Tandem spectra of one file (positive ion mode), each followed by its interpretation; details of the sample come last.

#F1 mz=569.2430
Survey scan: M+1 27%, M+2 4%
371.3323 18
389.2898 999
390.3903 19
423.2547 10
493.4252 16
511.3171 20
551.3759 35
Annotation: Candidate ion formulas, none certain: C28H43O8P2+ (score 0.52, explains 68%); C24H41O15+ (score 0.47, explains 55%). If right, neutral C28H42O8P2, [M+H]+. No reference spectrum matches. Retention 54.8 min. Energy setting: 35.

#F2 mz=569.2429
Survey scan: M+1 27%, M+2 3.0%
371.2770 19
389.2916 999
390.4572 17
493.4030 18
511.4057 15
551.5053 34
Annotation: Candidate ion formulas, none certain: C24H41O15+ (score 0.46, explains 59%). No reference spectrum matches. Retention 54.8 min. Energy setting: 35.

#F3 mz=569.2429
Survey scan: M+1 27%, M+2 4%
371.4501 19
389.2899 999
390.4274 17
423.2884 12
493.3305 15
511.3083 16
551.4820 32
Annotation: Candidate ion formulas, none certain: C24H41O15+ (score 0.70, explains 56%). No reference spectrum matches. Retention 54.8 min. Energy setting: 35.

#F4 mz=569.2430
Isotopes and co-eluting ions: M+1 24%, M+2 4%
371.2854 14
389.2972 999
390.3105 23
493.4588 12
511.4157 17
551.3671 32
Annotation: Candidate ion formulas, none certain: C28H43O8P2+ (score 0.37, explains 66%). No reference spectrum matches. Retention 54.9 min. Energy setting: 35.

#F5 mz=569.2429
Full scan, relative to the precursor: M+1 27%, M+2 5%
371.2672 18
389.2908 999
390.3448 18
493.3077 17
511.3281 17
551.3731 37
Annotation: Candidate ion formulas, none certain: C24H41O15+ (score 0.46, explains 58%). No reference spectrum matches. Retention 55.0 min. Energy setting: 35.

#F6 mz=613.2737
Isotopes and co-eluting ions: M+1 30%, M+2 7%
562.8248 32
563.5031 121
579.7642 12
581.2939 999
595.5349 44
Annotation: Candidate ion formulas, none certain: C23H51O14P2+ (score 0.71, explains 54%). If right, neutral C23H50O14P2, [M+H]+. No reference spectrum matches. Retention 55.3 min. Energy setting: 35.

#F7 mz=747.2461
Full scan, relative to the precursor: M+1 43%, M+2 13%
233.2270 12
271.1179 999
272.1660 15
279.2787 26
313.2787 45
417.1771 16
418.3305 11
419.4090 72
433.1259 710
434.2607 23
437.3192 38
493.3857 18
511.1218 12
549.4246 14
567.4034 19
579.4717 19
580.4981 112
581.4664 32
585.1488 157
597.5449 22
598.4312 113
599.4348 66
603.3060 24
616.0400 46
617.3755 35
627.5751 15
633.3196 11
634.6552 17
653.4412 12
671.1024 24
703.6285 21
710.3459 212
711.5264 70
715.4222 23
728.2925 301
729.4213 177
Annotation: Ion formula probably C34H44NaO17+. Estimated probability 0.57. Retention 55.4 min. Energy setting: 35.
Peaks:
- 271.1179: C13H19O6+
- 433.1259: C23H22NaO7+

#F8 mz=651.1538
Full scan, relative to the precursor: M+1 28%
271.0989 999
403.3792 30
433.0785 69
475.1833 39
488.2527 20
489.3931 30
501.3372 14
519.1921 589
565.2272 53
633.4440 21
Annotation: Candidate ion formulas, none certain: C23H32N4O16P+ (score 0.11, explains 69%). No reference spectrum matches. Retention 55.5 min. Energy setting: 35.

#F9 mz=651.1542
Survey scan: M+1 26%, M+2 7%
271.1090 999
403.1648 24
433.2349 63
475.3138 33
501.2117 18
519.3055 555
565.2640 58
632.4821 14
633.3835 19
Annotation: The ion is C29H31O17+. This scan alone may not settle the call. Retention 55.7 min. Energy setting: 35.

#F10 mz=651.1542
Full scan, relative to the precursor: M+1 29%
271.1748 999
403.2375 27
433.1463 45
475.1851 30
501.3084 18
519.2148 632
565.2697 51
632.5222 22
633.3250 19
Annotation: The ion is C29H31O17+. This scan alone may not settle the call. Much of the strong signal is not assigned to this ion. Retention 55.8 min. Energy setting: 35.

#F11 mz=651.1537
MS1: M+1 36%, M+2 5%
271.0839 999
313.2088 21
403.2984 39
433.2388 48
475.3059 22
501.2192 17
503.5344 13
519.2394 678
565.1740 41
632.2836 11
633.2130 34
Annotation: The ion is C29H31O17+. This scan alone may not settle the call. Retention 55.8 min. Energy setting: 35.

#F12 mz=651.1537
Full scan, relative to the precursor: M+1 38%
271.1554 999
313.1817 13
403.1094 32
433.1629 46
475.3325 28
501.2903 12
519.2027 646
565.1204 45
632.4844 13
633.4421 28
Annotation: The ion is C29H31O17+. This scan alone may not settle the call. Retention 55.8 min. Energy setting: 35.

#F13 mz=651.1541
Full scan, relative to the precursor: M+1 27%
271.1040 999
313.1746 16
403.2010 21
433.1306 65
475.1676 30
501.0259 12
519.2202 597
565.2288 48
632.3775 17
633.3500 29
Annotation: The ion is C29H31O17+. This scan alone may not settle the call. Retention 55.9 min. Energy setting: 35.

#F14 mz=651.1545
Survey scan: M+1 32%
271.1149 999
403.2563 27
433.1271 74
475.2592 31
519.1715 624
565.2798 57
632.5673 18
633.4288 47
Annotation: The ion is C29H31O17+. This scan alone may not settle the call. Much of the strong signal is not assigned to this ion. Retention 55.9 min. Energy setting: 35.

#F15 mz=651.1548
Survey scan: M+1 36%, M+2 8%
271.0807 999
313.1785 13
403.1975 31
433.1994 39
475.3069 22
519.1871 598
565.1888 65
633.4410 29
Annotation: The ion is C29H31O17+. This scan alone may not settle the call. Estimated probability 0.97. Retention 56.0 min. Energy setting: 35.
Peaks:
- 271.0807: C12H15O7+
- 519.1871: C26H31O11+

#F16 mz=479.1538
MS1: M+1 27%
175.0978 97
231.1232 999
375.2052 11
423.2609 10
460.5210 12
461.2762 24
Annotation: Ion formula probably C23H27O11+. This scan alone may not settle the call. Estimated probability 0.73. Retention 56.2 min. Energy setting: 35.
Peaks:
- 231.1232: C11H19O5+

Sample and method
Listed for the study as a whole: Petroselinum crispum, blank sample
Instrument: LTQ-FT (Thermo Fisher Scientific)
Run details: tissue: root; organism: Petroselinum crispum; treatment: cultivation shelf grown, 15N labeled; cultivar: Paramount
Data set: LC-MS analysis of parsley
Repository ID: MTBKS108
